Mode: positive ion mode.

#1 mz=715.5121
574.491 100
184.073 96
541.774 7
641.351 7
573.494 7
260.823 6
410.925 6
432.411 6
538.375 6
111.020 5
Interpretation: Ion formula C39H73NO8P+; adduct and structure open. The selected precursor is its M+1 isotope peak.

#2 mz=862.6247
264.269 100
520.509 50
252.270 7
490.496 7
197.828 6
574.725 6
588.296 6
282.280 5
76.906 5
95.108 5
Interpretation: A weak lead: Hex2Cer 34:1;O2, C46H87NO13, [M+H]+.
Assigned peaks: 520.509 C34H66NO2+; 282.280 C18H36NO+; 264.269 C18H34N+; 252.270 C17H34N+

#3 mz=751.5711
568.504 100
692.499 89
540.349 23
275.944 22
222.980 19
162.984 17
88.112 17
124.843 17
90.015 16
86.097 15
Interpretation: Probably SM 36:2;O2, C41H81N2O6P, as [M+Na]+. Another ion of the same compound would help confirm this.
Assigned peaks: 692.499 C38H72NNaO6P+ (C3H9N lost); 88.112 C5H14N+; 86.097 C5H12N+

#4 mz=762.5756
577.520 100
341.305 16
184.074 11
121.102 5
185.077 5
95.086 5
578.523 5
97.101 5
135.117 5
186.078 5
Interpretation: Low-mass fragments fit 121.102 C9H13+, 95.086 C7H11+.

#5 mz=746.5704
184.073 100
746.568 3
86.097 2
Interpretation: Likely formula C41H80NO8P ([M+H]+, ion C41H81NO8P+). Class: Glycerophospholipids.
Assigned peaks: 746.568 C41H81NO8P+ precursor; 184.073 C5H15NO4P+

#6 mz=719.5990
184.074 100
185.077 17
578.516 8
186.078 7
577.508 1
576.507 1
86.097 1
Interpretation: Lipid SM 35:1;O2 (C40H81N2O6P, [M+H]+); chains and positions are not fixed. The selected precursor is its M+2 isotope peak.

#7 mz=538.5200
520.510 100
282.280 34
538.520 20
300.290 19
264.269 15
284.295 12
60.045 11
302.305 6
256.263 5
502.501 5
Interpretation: Best ion formula, uncertain: C34H68NO3+. The call may need more than this one scan.
Assigned peaks: 538.520 C34H68NO3+ precursor; 520.510 C34H66NO2+ (H2O lost); 502.501 C34H64NO+ (2 H2O lost); 302.305 C18H40NO2+; 300.290 C18H38NO2+; 284.295 C18H38NO+; 282.280 C18H36NO+; 264.269 C18H34N+; 256.263 C16H34NO+; 60.045 C2H6NO+

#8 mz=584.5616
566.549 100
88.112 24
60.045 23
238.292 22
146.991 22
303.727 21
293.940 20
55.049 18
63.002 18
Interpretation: Best ion formula, uncertain: C36H74NO4+. Class: Sphingolipids.
Assigned peaks: 566.549 C36H72NO3+ (H2O lost); 88.112 C5H14N+; 60.045 C2H6NO+

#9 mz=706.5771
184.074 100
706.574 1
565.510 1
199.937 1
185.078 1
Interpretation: A weak lead: PC O-31:0, C39H80NO7P, [M+H]+.
Assigned peaks: 706.574 C39H81NO7P+ precursor; 184.074 C5H15NO4P+

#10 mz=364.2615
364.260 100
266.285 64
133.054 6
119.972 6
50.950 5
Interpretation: Best ion formula, uncertain: C18H39NO4P+.
Assigned peaks: 364.260 C18H39NO4P+ precursor; 266.285 C18H36N+ (H3PO4 lost)

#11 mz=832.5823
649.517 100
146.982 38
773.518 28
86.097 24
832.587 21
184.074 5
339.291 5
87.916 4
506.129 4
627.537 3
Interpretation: Ion formula C46H84NNaO8P+; adduct and structure open. Class: Glycerophospholipids.
Assigned peaks: 832.587 C46H84NNaO8P+ precursor; 146.982 C2H5NaO4P+; 86.097 C5H12N+

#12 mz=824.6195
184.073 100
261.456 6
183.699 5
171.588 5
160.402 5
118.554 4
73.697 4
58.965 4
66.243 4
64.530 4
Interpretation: Likely formula C47H86NO8P ([M+H]+, ion C47H87NO8P+). Class: Glycerophospholipids.
Assigned peaks: 184.073 C5H15NO4P+

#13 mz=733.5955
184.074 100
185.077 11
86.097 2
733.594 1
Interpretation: Lipid PC O-33:1 (C41H82NO7P, [M+H]+); chains and positions are not fixed. The selected precursor is its M+1 isotope peak.

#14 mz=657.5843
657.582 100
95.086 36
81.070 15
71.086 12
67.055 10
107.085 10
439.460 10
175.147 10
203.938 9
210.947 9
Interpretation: Best ion formula, uncertain: C43H77O4+.
Assigned peaks: 657.582 C43H77O4+ precursor; 107.085 C8H11+; 95.086 C7H11+; 81.070 C6H9+; 71.086 C5H11+; 67.055 C5H7+

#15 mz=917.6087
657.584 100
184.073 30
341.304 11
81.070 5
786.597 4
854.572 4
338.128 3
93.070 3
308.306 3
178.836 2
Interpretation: Likely formula C49H89O13P ([M+H]+, ion C49H90O13P+). Class: Glycerophospholipids.
Assigned peaks: 657.584 C43H77O4+; 341.304 C21H41O3+; 184.073 C9H12O4+•; 81.070 C6H9+

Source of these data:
Source: Homo sapiens
MS platform: Thermo Q Exactive Orbitrap
Study design: Lipidomics of LNCaP AI prostate cancer cells, with THEM6 knockout clones studied against control cells. Runs are labelled T0, T1 and T7 across three independent experiments, and in positive and negative polarity.
Sample: material: LNCaP AI cells; extract: butanol-methanol (1:1); method: positive polarity, reversed-phase C18; strain: LNCaP AI; chromatography: Reversed phase; Acquity CSH C18 (100 x 2.1mm, 1.7um)
Data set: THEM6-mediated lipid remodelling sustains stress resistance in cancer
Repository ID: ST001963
